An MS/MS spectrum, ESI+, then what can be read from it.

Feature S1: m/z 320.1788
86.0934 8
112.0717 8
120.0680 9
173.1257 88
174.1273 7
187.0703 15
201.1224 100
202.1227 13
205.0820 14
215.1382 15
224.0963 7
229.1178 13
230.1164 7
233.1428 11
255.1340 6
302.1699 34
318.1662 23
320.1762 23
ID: Losses from the precursor: H2O to 302.1699, C3H9NO2 to 229.1178. Formula: undetermined. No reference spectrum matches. Retention time: 0.8 min.

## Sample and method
Species: Staphylococcus simulans
Acquired on: maXis
Extract: methanol
Medium: Tryptic Soy Broth
Setting: healthy human skin isolate
Material: bacterial culture supernatant extract
Study: Staphylococcus healthy skin isolates
